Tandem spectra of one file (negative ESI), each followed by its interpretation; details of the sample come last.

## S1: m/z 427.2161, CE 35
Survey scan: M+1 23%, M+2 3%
96.9596,80 (HO4S-)
427.2154,100 (C22H35O6S- precursor)
C22H35O6S-; most likely C22H36O6S as [M-H]-. No structure assigned. Eluted at 0.9 min.

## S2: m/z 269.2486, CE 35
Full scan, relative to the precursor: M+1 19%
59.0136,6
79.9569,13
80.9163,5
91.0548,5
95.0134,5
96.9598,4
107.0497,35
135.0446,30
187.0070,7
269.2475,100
Ion formula probably C17H33O2-. Eluted at 0.9 min.

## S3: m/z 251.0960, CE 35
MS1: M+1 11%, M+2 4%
76.9699,75 (CHO2S-)
79.9570,94
94.9805,3
120.9597,100 (C2HO4S-)
127.1125,3
251.0957,15 (C10H19O5S- precursor)
[M-H]- of C10H20O5S; a weak lead is 2-octoxy-2-oxoethanesulfonic acid, CCCCCCCCOC(=O)CS(=O)(=O)O or something close to it. Likely class: Organic sulfonic acids and derivatives. Eluted at 1.0 min.
Structure candidates for C10H20O5S [M-H]-, most likely first: 2-octoxy-2-oxoethanesulfonic acid, CCCCCCCCOC(=O)CS(=O)(=O)O 0.29 | 2-(6-methylheptoxy)-2-oxoethanesulfonic acid, CC(C)CCCCCOC(=O)CS(=O)(=O)O 0.06 | CCCCC(CC)COC(=O)CS(=O)(=O)O (in silico) 0.05 | something else 0.60

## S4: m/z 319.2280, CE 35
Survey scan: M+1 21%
59.0134,74 (C2H3O2-)
79.9569,46
115.0395,16 (C5H7O3-)
123.0448,12 (C7H7O2-)
135.1173,18 (C10H15-)
139.1125,15 (C9H15O-)
163.1122,12 (C11H15O-)
179.1070,45 (C11H15O2-)
257.2267,19 (C19H29- loss of CH2O3)
319.2270,100 (C20H31O3- precursor)
A weak lead: FA 20:4;O, C20H32O3, [M-H]-. Eluted at 1.0 min.

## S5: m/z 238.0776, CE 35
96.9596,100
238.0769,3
Reads as multiply charged ion. This ion alone may not settle the call. Eluted at 1.2 min.

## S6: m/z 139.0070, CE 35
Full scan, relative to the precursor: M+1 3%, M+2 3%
79.9569,10
96.9596,100 (HO4S- loss of C3H6)
139.0064,9 (C3H7O4S- precursor)
C3H7O4S-; most likely C3H8O4S as [M-H]-. No structure assigned. Likely class: Organic sulfuric acids and derivatives. Eluted at 1.2 min.
Structure candidates for C3H8O4S [M-H]-, most likely first: 3-hydroxypropane-1-sulfonic acid, O=S(=O)(O)CCCO 0.41 | propyl hydrogen sulfate, CCCOS(=O)(=O)O 0.16 | propan-2-yl hydrogen sulfate, CC(C)OS(=O)(=O)O 0.15 | something else 0.28

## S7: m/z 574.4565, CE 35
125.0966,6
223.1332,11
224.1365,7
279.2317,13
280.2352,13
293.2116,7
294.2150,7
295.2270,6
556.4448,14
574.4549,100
The ion is C36H61O5-. The selected precursor is its M+1 isotope peak. Eluted at 1.3 min.

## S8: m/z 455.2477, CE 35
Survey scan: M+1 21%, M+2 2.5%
96.9596,100 (HO4S-)
455.2468,41 (C24H39O6S- precursor)
Likely SLCA - Sulfolithocholic acid, CC(CCC(=O)O)C1CCC2C3CCC4CC(OS(=O)(=O)O)CCC4(C)C3CCC12C or a close isomer (C24H40O6S, [M-H]-). Likely class: Steroids and steroid derivatives. Eluted at 1.4 min.
Structure candidates for C24H40O6S [M-H]-, most likely first: SLCA - Sulfolithocholic acid, CC(CCC(=O)O)C1CCC2C3CCC4CC(OS(=O)(=O)O)CCC4(C)C3CCC12C 0.48 | something else 0.52

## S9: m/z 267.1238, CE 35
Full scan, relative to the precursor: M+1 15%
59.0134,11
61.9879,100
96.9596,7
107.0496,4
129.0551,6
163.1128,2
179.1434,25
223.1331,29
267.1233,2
The ion is C14H19O5-. Much of the strong signal is not assigned to this ion. Eluted at 1.4 min.

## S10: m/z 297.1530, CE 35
59.0134,13 (C2H3O2-)
79.9570,6
129.0551,9 (C6H9O3-)
183.0114,100 (C8H7O3S-)
184.0191,24 (C8H8O3S-•)
235.2060,27
239.0009,11
253.2166,17
279.1957,10
297.1520,74 (C16H25O3S- precursor)
C16H25O3S-; most likely C16H26O3S as [M-H]-. No structure assigned. Likely class: Benzene and substituted derivatives. The spectrum may be mixed. Eluted at 1.6 min.
Structure candidates for C16H26O3S [M-H]-, most likely first: 4-decylbenzenesulfonic acid, CCCCCCCCCCc1ccc(S(=O)(=O)O)cc1 0.46 | something else 0.54

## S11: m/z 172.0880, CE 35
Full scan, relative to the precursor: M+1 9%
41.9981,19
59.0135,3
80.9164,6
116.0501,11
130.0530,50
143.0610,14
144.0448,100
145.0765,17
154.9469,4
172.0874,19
Ion formula probably C10H10N3-. Eluted at 2.2 min.

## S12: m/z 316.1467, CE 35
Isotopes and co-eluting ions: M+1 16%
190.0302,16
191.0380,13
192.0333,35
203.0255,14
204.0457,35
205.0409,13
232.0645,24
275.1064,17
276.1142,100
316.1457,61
Tentative formulas, best first: C17H19FN3O2- (92% of fragment height). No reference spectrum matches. Eluted at 2.3 min.

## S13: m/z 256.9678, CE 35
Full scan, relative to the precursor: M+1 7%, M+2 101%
78.9185,100 (Br-)
Ion formula probably C6H10BrO6-. Eluted at 2.5 min.
Structure candidates, most likely first: 3-bromo-5-(hydroxymethyl)oxolane-2,4-diol, OCC1OC(O)C(Br)C1O as [M+HCOO]- 0.09 | 5-bromo-2,3,4-trihydroxypentanal, O=CC(O)C(O)C(O)CBr as [M+HCOO]- 0.05 | 5-bromooxane-2,3,4-triol, OC1OCC(Br)C(O)C1O as [M+HCOO]- 0.04 | 2,3,4,5,6-pentahydroxyhexanoyl bromide, O=C(Br)C(O)C(O)C(O)C(O)CO as [M-H]- 0.04 | something else 0.78

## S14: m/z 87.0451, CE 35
41.0029,100 (C2HO- loss of C2H6O)
44.9978,3
59.0134,6 (C2H3O2- loss of C2H4)
87.0447,20 (C4H7O2- precursor)
[M-H]- of C4H8O2; best candidate, uncertain: butyrate, CCCC(=O)O. Likely class: Fatty Acyls. The spectrum may be mixed. Eluted at 2.8 min.
Structure candidates for C4H8O2 [M-H]-, most likely first: butyrate, CCCC(=O)O 0.64 | isobutanoate, CC(C)C(=O)O 0.16 | something else 0.20

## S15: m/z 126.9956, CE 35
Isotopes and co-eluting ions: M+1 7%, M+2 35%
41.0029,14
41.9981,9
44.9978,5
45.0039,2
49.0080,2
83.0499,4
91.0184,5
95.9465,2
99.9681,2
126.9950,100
C6H4ClO-; most likely C6H5ClO as [M-H]-. No structure assigned. Eluted at 2.9 min.

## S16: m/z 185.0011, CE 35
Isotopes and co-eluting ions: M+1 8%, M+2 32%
126.9950,100 (C6H4ClO- loss of C2H2O2)
C8H6ClO3-; most likely C8H7ClO3 as [M-H]-. No structure assigned. This scan alone may not settle the call. Eluted at 2.9 min.
Structure candidates for C8H7ClO3 [M-H]-, most likely first: 4-Chlorophenoxyacetic Acid, O=C(O)COc1ccc(Cl)cc1 0.37 | 2-chlorophenoxyacetic acid, O=C(O)COc1ccccc1Cl 0.09 | 3-Chlorophenoxyacetic acid, O=C(O)COc1cccc(Cl)c1 0.06 | something else 0.48

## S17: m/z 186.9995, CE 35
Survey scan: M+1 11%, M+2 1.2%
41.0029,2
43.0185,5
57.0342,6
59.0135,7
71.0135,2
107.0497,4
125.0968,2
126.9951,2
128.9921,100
By mass alone: 59.0135 C2H3O2-. No confident formula. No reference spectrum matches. Eluted at 2.9 min.

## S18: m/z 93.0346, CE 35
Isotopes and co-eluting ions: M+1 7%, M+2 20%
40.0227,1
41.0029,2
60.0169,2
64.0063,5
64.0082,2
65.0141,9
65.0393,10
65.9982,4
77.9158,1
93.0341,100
C6H5O-; most likely C6H6O as [M-H]-. No structure assigned. Eluted at 3.7 min.

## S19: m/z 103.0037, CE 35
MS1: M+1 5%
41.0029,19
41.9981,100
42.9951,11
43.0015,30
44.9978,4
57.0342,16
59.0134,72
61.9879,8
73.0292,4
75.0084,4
C3H3O4-; most likely C3H4O4 as [M-H]-. No structure assigned. Much of the strong signal is not assigned to this ion. Eluted at 4.1 min.

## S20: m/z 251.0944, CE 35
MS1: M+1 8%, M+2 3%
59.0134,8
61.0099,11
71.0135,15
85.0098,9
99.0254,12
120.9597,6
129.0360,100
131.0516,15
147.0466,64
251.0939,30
By mass alone: 71.0135 C3H3O2-, 59.0134 C2H3O2-. No confident formula. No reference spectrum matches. Eluted at 4.2 min.

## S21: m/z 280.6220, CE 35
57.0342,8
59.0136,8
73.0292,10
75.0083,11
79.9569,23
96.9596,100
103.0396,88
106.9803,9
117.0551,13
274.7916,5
By mass alone: 75.0083 C2H3O3-, 73.0292 C3H5O2-, 59.0136 C2H3O2-, 57.0342 C3H5O-. No confident formula. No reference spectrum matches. The spectrum may be mixed. Eluted at 5.5 min.

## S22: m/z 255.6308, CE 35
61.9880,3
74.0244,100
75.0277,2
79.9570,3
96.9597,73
Reads as multiply charged ion. This ion alone may not settle the call. The spectrum may be mixed. Eluted at 5.8 min.

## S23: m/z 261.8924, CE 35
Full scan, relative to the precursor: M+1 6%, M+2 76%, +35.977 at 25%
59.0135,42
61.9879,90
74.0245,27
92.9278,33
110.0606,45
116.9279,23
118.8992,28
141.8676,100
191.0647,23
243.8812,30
Losses from the precursor: H2O to 243.8812. By mass alone: 59.0135 C2H3O2-. No confident formula. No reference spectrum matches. Eluted at 6.5 min.

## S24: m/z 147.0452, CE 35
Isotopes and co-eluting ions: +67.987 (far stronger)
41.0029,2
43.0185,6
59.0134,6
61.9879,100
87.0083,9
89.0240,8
No confident formula. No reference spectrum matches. Eluted at 6.5 min.

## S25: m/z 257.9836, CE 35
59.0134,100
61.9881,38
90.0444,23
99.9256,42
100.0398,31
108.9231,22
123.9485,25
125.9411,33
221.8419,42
Losses from the precursor: C5H8O4 to 125.9411. No confident formula. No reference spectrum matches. Eluted at 6.6 min.

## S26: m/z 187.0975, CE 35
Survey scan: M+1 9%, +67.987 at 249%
41.0029,5 (C2HO-)
41.9982,6
43.0185,9 (C2H3O-)
57.0341,12 (C3H5O-)
59.0134,8 (C2H3O2-)
89.0239,47 (C3H5O3- loss of C6H10O)
97.0654,17 (C6H9O- loss of C3H6O3)
123.0811,4 (C8H11O- loss of CH2O2 + H2O)
125.0965,100 (C8H13O- loss of CH2O3)
187.0967,13 (C9H15O4- precursor)
[M-H]- of C9H16O4; a weak lead is Azelaic acid, O=C(O)CCCCCCCC(=O)O or something close to it. Likely class: Fatty Acyls. Eluted at 6.6 min.
Structure candidates for C9H16O4 [M-H]-, most likely first: Azelaic acid, O=C(O)CCCCCCCC(=O)O 0.42 | something else 0.58

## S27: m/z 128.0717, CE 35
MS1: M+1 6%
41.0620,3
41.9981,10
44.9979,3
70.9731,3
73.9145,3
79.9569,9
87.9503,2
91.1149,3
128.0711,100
The ion is C6H10NO2-. Eluted at 6.6 min.

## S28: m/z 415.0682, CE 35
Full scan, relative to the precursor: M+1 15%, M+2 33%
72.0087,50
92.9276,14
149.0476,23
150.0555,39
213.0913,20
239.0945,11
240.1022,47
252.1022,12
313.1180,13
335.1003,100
Losses from the precursor: HPO3 to 335.1003. By mass alone: 72.0087 C2H2NO2-. No confident formula. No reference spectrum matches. Eluted at 6.8 min.

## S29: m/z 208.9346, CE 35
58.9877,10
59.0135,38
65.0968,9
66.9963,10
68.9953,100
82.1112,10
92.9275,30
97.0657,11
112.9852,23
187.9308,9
No confident formula. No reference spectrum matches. Eluted at 6.8 min.

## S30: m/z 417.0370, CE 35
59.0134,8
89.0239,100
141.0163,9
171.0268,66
By mass alone: 89.0239 C3H5O3-, 59.0134 C2H3O2-. Tentative formulas, best first: C16H12F3N2O6S- (100% of fragment height). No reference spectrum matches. Eluted at 7.4 min.

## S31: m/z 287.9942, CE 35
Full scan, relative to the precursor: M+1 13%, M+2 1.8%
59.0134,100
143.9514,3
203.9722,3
By mass alone: 59.0134 C2H3O2-. Tentative formulas, best first: C8H8N3O5P2- (93% of fragment height). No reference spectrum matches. Eluted at 8.0 min.

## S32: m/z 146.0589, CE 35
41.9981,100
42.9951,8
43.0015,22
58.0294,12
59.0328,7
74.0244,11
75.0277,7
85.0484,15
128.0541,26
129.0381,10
By mass alone: 58.0294 C2H4NO-. No confident formula. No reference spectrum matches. The spectrum may be mixed. Eluted at 8.5 min.

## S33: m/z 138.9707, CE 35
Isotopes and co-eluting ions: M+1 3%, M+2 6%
41.9981,2
57.0342,5
78.9586,3
79.9569,100
94.9804,55 (CH3O3S- loss of CO2)
138.9701,5 (C2H3O5S- precursor)
[M-H]- of C2H4O5S, probably Sulfoacetic acid, O=C(O)CS(=O)(=O)O. Likely class: Organic sulfonic acids and derivatives. Eluted at 8.9 min.
Structure candidates for C2H4O5S [M-H]-, most likely first: Sulfoacetic acid, O=C(O)CS(=O)(=O)O 0.76 | something else 0.24

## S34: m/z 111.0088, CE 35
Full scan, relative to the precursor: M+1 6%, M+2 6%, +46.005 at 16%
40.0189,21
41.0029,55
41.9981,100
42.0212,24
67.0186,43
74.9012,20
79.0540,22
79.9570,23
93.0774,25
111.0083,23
C5H3O3-; most likely C5H4O3 as [M-H]-. No structure assigned. Much of the strong signal is not assigned to this ion. Eluted at 9.0 min.

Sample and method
Organism or sample type: Homo sapiens
Mass spectrometer: Thermo Orbitrap Fusion Lumos Tribrid
Clinical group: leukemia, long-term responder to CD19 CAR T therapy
Material: bone marrow serum
Treatment: CD19 CAR T cell therapy
Time: day 28 after CAR T infusion
Method: HILIC negative
Run details: outcome: Long-term responders
Title: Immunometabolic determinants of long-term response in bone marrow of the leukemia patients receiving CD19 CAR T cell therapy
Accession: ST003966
